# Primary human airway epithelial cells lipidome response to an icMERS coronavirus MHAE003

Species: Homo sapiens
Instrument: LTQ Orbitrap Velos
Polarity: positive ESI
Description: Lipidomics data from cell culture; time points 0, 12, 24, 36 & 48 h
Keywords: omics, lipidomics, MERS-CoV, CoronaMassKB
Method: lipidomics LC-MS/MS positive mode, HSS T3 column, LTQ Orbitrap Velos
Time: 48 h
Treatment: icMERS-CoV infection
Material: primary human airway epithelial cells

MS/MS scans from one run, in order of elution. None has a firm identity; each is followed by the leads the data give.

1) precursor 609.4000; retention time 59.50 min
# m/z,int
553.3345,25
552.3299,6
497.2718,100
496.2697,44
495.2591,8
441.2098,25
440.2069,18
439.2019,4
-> Best ion formula, uncertain: C38H56O4P+. The selected precursor is its M+2 isotope peak.

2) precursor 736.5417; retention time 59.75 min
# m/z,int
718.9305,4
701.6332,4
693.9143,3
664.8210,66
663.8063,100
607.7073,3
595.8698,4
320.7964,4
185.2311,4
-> Best ion formula, uncertain: C51H71NNaO+. A better scan would help confirm this. Much of the strong signal is not assigned to this ion.

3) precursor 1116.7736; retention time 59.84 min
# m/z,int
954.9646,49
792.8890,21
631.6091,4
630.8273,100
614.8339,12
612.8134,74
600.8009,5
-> Best ion formula, uncertain: C60H110NO17+. A better scan would help confirm this. Much of the strong signal is not assigned to this ion.

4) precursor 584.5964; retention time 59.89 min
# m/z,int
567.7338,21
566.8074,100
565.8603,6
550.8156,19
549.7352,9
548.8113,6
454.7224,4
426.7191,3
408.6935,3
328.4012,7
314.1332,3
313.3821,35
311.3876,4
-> Best ion formula, uncertain: C37H78NO3+. A better scan would help confirm this. Much of the strong signal is not assigned to this ion.

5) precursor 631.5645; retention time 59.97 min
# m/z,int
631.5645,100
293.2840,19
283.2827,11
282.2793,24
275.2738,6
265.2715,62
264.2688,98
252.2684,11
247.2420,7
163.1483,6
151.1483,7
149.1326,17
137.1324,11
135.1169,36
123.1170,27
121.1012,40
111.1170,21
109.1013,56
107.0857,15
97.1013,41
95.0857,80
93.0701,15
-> Best ion formula, uncertain: C41H75O4+. A better scan would help confirm this.
Annotated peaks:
93.0701 C7H9+
95.0857 C7H11+
97.1013 C7H13+
107.0857 C8H11+
109.1013 C8H13+
111.1170 C8H15+
121.1012 C9H13+
123.1170 C9H15+
135.1169 C10H15+
137.1324 C10H17+
149.1326 C11H17+
151.1483 C11H19+
163.1483 C12H19+
247.2420 C18H31+
275.2738 C20H35+
293.2840 C20H37O+
631.5645 C41H75O4+ precursor

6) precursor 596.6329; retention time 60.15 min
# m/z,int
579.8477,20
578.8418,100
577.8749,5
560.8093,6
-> Best ion formula, uncertain: C39H82NO2+.

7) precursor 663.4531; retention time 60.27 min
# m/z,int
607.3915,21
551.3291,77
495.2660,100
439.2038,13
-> Likely Tris(2,4-di-tert-butylphenyl)phosphate, CC(C)(C)c1ccc(OP(=O)(Oc2ccc(C(C)(C)C)cc2C(C)(C)C)Oc2ccc(C(C)(C)C)cc2C(C)(C)C)c(C(C)(C)C)c1 (C42H63O4P, [M+H]+).
Structure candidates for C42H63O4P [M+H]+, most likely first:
Tris(2,4-di-tert-butylphenyl)phosphate, CC(C)(C)c1ccc(OP(=O)(Oc2ccc(C(C)(C)C)cc2C(C)(C)C)Oc2ccc(C(C)(C)C)cc2C(C)(C)C)c(C(C)(C)C)c1 (80%)
tris(3,5-ditert-butylphenyl) phosphate, CC(C)(C)c1cc(OP(=O)(Oc2cc(C(C)(C)C)cc(C(C)(C)C)c2)Oc2cc(C(C)(C)C)cc(C(C)(C)C)c2)cc(C(C)(C)C)c1 (4%)
something else (16%)
Annotated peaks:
439.2038 C26H32O4P+
495.2660 C30H40O4P+ (loss of C12H24)
551.3291 C34H48O4P+ (loss of C8H16)
607.3915 C38H56O4P+ (loss of C4H8)

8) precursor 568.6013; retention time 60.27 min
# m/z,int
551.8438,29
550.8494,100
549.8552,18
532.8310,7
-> The ion is C37H78NO2+. A better scan would help confirm this.

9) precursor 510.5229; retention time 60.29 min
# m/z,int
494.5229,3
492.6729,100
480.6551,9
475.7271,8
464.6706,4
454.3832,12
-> Best ion formula, uncertain: C33H68NO2+. A better scan would help confirm this.

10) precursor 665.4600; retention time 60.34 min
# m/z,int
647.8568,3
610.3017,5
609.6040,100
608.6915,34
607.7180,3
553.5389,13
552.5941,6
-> Best ion formula, uncertain: C42H64O4P+. The selected precursor is its M+2 isotope peak.

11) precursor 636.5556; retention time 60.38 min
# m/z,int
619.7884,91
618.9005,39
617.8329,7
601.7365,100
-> The ion is C39H74NO5+. A better scan would help confirm this. Much of the strong signal is not assigned to this ion.

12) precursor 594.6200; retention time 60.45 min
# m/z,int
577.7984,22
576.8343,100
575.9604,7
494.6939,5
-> Likely inorganic or metal-containing ion. A better scan would help confirm this.

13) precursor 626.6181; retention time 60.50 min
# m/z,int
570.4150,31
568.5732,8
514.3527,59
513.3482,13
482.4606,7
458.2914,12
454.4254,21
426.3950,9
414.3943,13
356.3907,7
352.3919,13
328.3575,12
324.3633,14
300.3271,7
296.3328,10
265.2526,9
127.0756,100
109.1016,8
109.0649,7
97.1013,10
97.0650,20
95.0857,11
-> Small ions: 109.1016 C8H13+, 97.1013 C7H13+, 95.0857 C7H11+.

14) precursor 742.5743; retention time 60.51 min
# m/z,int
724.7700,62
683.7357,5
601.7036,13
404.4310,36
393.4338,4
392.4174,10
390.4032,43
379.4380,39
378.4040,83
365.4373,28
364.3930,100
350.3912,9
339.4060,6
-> Tentatively the lipid PC 34:1 (C42H82NO8P, [M+H-H2O]+). Much of the strong signal is not assigned to this ion.

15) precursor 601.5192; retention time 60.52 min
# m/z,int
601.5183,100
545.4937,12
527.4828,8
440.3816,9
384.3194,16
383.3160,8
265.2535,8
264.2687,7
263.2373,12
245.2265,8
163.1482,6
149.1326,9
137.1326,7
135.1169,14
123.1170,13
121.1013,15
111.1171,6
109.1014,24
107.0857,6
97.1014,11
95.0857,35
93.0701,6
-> Likely formula C39H70O5 ([M+H-H2O]+, ion C39H69O4+).
Annotated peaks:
93.0701 C7H9+
95.0857 C7H11+
97.1014 C7H13+
107.0857 C8H11+
109.1014 C8H13+
111.1171 C8H15+
121.1013 C9H13+
123.1170 C9H15+
135.1169 C10H15+
137.1326 C10H17+
149.1326 C11H17+
163.1482 C12H19+
245.2265 C18H29+
263.2373 C18H31O+
265.2535 C18H33O+
383.3160 C23H43O4+
527.4828 C36H63O2+ (loss of C3H6O2)
545.4937 C36H65O3+ (loss of C3H4O)
601.5183 C39H69O4+ precursor

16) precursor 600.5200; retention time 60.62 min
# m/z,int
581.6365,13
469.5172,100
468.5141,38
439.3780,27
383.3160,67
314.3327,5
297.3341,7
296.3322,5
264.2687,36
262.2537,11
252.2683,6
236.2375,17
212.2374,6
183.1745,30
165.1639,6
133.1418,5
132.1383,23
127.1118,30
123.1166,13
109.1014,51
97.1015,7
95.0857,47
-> The ion is C35H70NO6+.
Annotated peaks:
95.0857 C7H11+
97.1015 C7H13+
109.1014 C8H13+
123.1166 C9H15+
127.1118 C8H15O+
165.1639 C12H21+
183.1745 C12H23O+
212.2374 C14H30N+
236.2375 C16H30N+
252.2683 C17H34N+
262.2537 C18H32N+
264.2687 C18H34N+
296.3322 C20H42N+
383.3160 C23H43O4+
439.3780 C27H51O4+ (loss of C8H19NO2)
468.5141 C31H66NO+ (loss of C4H4O5)

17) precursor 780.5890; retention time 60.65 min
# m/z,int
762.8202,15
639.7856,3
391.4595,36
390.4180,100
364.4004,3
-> Best ion formula, uncertain: C45H83NO7P+. Much of the strong signal is not assigned to this ion.

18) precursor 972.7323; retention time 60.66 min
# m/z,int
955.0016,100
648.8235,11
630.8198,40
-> The ion is C54H102NO13+. A better scan would help confirm this. Much of the strong signal is not assigned to this ion.

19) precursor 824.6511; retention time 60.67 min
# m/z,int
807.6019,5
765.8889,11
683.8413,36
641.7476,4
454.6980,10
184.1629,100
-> Best ion formula, uncertain: C48H91NO7P+. A better scan would help confirm this. Much of the strong signal is not assigned to this ion.

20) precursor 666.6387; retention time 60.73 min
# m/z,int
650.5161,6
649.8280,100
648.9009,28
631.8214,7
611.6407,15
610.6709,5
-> Best ion formula, uncertain: C42H84NO4+. Much of the strong signal is not assigned to this ion.

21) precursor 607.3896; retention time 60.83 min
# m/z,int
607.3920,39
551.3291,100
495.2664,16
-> Likely formula C38H55O4P ([M+H]+, ion C38H56O4P+). A better scan would help confirm this.
Structure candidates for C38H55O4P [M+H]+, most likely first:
CC(C)(C)c1ccc(OP(=O)(Oc2ccc(C(C)(C)C)cc2C(C)(C)C)Oc2ccc(C(C)(C)C)cc2C(C)(C)C)cc1 (in silico) (11%)
(2-tert-butylphenyl) bis(2,4-ditert-butylphenyl) phosphate, CC(C)(C)c1ccc(OP(=O)(Oc2ccccc2C(C)(C)C)Oc2ccc(C(C)(C)C)cc2C(C)(C)C)c(C(C)(C)C)c1 (5%)
something else (84%)
Annotated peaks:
495.2664 C30H40O4P+ (loss of C8H16)
551.3291 C34H48O4P+ (loss of C4H8)
607.3920 C38H56O4P+ precursor

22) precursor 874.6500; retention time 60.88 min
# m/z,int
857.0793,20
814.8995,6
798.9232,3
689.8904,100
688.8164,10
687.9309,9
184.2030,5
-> Best ion formula, uncertain: C48H93NO10P+. A better scan would help confirm this. Much of the strong signal is not assigned to this ion.
